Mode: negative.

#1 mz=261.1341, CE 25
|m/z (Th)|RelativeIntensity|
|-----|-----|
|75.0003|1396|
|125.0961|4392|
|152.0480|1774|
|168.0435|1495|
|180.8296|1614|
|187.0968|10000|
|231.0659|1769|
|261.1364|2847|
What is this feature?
Ion formula probably C12H21O6-. The spectrum may be mixed. Retention 23.6 min.
Peaks: 125.0961 C8H13O-; 187.0968 C9H15O4- loss of C3H6O2; 261.1364 C12H21O6- precursor

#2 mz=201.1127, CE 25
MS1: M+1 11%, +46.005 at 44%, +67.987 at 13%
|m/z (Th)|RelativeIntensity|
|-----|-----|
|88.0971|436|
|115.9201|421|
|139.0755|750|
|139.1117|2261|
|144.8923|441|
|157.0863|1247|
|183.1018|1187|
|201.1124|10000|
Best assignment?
Likely formula C10H18O4 ([M-H]-, ion C10H17O4-). A better scan would help confirm this. Retention 23.5 min.
Peaks: 139.0755 C8H11O2- loss of C2H6O2; 139.1117 C9H15O- loss of CH2O3; 157.0863 C8H13O3- loss of C2H4O; 183.1018 C10H15O3- loss of H2O; 201.1124 C10H17O4- precursor
Structure candidates for C10H18O4 [M-H]-, most likely first: Sebacic acid, O=C(O)CCCCCCCCC(=O)O, p=0.30; other, p=0.70

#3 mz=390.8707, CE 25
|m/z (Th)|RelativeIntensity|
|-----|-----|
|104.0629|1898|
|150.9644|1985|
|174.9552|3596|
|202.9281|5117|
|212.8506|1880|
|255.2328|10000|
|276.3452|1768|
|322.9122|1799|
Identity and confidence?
Likely inorganic or metal-containing ion. The spectrum may be mixed. Retention 23.4 min.

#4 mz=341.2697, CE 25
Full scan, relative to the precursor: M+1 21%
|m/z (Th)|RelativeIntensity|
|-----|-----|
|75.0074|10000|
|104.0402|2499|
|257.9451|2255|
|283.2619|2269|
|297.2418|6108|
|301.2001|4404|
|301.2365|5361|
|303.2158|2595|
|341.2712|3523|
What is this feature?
The ion is C20H37O4-. A better scan would help confirm this. Retention 23.7 min.

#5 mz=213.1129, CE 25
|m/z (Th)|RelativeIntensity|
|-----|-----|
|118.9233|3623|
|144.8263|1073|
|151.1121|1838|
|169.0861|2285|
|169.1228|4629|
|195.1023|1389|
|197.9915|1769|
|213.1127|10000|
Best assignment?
Ion formula probably C11H17O4-. The spectrum may be mixed. Retention 23.7 min.
Peaks: 151.1121 C10H15O- loss of CH2O3; 169.0861 C9H13O3- loss of C2H4O; 169.1228 C10H17O2- loss of CO2; 195.1023 C11H15O3- loss of H2O; 213.1127 C11H17O4- precursor

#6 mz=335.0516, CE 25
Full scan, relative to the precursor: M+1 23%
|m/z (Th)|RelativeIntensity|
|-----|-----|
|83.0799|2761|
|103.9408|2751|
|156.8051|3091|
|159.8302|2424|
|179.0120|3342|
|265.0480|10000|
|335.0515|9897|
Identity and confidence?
Tentatively Bisphenol AF, Oc1ccc(C(c2ccc(O)cc2)(C(F)(F)F)C(F)(F)F)cc1 (C15H10F6O2, [M-H]-). Likely class: Benzene and substituted derivatives. Retention 23.4 min.
Peaks: 265.0480 C14H8F3O2- loss of CHF3; 335.0515 C15H9F6O2- precursor
Structure candidates for C15H10F6O2 [M-H]-, most likely first: Bisphenol AF, Oc1ccc(C(c2ccc(O)cc2)(C(F)(F)F)C(F)(F)F)cc1, p=0.62; Oc1ccccc1C(c1ccccc1O)(C(F)(F)F)C(F)(F)F, p=0.10; O=C1C=CC(C(c2ccc(O)cc2)(C(F)(F)F)C(F)(F)F)=CC1, p=0.03; other, p=0.25

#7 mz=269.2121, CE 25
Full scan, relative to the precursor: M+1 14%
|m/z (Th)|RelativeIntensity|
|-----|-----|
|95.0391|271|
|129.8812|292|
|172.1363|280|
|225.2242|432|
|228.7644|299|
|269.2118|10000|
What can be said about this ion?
The ion is C16H29O3-. A better scan would help confirm this. Retention 23.6 min.

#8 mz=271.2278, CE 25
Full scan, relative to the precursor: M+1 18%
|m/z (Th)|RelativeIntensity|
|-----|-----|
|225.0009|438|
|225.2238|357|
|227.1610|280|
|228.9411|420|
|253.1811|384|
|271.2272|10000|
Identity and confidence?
Ion formula probably C16H31O3-. Retention 23.6 min.

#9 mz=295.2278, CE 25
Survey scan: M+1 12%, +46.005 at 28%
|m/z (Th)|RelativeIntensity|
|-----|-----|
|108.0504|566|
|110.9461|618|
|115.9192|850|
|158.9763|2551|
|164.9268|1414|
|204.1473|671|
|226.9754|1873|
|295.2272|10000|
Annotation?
Likely inorganic or metal-containing ion. A better scan would help confirm this. Retention 23.5 min.

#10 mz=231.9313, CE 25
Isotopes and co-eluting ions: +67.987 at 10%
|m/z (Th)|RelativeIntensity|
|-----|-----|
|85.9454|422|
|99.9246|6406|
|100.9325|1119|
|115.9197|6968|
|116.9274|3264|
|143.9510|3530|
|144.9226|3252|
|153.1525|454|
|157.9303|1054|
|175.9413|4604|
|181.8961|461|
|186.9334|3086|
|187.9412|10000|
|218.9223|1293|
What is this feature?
Likely inorganic or metal-containing ion. Retention 23.4 min.

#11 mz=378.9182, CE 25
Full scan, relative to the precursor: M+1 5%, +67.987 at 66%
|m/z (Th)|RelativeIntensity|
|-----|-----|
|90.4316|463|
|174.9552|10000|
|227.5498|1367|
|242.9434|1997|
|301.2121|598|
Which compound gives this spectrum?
Likely inorganic or metal-containing ion. A better scan would help confirm this. Retention 23.5 min.

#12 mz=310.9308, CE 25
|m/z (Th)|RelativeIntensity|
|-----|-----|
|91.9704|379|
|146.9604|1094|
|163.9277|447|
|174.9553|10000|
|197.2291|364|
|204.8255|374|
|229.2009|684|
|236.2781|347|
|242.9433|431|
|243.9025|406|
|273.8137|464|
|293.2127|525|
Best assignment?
Likely inorganic or metal-containing ion. The spectrum may be mixed. Retention 23.4 min.

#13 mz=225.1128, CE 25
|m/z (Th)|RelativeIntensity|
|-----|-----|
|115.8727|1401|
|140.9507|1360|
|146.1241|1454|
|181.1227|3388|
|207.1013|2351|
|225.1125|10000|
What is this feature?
Ion formula probably C12H17O4-. The spectrum may be mixed. Retention 23.6 min.

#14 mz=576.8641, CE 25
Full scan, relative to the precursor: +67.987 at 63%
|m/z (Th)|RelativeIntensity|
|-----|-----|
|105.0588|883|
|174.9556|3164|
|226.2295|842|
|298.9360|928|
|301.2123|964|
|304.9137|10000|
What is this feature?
Likely inorganic or metal-containing ion. Retention 23.5 min.

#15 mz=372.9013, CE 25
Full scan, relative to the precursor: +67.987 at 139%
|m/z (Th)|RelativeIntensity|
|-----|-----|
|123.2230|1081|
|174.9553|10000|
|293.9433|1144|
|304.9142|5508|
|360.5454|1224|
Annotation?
Likely inorganic or metal-containing ion. A better scan would help confirm this. Retention 23.7 min.

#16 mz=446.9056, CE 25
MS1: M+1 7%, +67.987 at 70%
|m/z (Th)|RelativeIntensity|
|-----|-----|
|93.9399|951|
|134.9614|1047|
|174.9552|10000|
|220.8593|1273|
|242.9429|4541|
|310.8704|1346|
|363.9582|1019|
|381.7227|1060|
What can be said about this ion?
Likely inorganic or metal-containing ion. Retention 23.7 min.

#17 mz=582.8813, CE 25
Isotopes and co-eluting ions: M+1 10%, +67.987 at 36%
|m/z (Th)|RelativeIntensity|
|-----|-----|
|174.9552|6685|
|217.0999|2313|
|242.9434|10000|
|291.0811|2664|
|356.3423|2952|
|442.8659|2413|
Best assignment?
Likely inorganic or metal-containing ion. A better scan would help confirm this. Retention 23.6 min.

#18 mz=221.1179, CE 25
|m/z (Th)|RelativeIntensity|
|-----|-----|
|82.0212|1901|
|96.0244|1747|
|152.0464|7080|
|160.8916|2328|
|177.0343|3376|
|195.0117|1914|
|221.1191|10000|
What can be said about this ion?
Ion formula probably C13H17O3-. A better scan would help confirm this. The spectrum may be mixed. Retention 23.5 min.

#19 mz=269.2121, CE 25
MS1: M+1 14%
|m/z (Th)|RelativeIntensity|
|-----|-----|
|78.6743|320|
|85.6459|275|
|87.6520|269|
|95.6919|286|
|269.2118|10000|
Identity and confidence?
Ion formula probably C16H29O3-. A better scan would help confirm this. Retention 23.8 min.

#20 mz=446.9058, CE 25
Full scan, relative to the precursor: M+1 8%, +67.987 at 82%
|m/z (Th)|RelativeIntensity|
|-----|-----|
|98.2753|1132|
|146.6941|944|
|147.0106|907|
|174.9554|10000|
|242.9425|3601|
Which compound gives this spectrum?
Likely inorganic or metal-containing ion. A better scan would help confirm this. Retention 23.6 min.

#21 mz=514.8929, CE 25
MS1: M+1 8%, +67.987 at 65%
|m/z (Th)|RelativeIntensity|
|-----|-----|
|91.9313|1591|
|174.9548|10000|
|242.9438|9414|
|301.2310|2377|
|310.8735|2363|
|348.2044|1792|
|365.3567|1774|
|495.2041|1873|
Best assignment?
Likely inorganic or metal-containing ion. Retention 23.7 min.

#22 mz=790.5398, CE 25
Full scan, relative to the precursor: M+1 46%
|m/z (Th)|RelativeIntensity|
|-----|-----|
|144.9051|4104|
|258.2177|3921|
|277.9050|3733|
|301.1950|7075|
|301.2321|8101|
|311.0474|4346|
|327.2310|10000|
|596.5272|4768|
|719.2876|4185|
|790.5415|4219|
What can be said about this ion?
Probably PE 40:6, C45H78NO8P, as [M-H]-. Retention 23.5 min.

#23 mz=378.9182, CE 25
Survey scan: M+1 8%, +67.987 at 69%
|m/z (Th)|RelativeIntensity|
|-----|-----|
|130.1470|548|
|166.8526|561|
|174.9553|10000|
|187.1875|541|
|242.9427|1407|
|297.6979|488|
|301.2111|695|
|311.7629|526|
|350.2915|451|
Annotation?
Likely inorganic or metal-containing ion. Retention 23.4 min.

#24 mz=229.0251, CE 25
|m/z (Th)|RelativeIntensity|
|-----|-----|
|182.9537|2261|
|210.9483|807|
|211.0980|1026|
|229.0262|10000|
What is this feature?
Likely inorganic or metal-containing ion. A better scan would help confirm this. The spectrum may be mixed. Retention 23.6 min.

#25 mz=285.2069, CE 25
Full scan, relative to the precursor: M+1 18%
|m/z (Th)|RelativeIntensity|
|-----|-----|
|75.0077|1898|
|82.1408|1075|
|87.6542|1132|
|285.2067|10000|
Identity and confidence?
Ion formula probably C16H29O4-. A better scan would help confirm this. Retention 23.4 min.

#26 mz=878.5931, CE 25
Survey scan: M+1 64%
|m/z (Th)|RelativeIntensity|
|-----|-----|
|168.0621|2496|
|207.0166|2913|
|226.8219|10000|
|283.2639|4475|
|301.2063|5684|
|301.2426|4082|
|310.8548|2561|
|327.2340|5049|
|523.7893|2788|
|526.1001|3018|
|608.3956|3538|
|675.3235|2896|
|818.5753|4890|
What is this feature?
Ion formula probably C49H85NO10P-. Retention 23.4 min.

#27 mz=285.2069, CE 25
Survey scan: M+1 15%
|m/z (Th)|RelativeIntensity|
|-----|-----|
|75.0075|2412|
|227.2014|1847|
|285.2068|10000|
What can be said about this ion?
Ion formula probably C16H29O4-. A better scan would help confirm this. Retention 23.7 min.

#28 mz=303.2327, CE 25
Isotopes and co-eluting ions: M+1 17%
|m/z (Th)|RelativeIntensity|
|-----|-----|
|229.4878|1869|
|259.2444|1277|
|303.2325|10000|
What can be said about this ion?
The ion is C20H31O2-. A better scan would help confirm this. Retention 23.5 min.

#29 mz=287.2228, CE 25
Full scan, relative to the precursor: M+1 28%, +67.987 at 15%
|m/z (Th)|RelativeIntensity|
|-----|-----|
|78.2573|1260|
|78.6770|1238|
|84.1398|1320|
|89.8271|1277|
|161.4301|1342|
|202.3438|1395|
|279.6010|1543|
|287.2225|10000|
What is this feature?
Ion formula probably C16H31O4-. Another ion of the same compound would help confirm this. Retention 23.6 min.

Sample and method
Sample origin: Mus musculus
Mass spectrometer: Thermo Q Exactive Plus Orbitrap
Material: liver
Genotype: wild type
Treatment: 24 h fasting then N-acetylcysteine
Method: negative mode, reversed phase C18
Time: 3 h NAC
Sample: chromatography: Reversed phase; ACQUITY UPLC CSH C18 (100 x 2.1mm,1.7um)
Data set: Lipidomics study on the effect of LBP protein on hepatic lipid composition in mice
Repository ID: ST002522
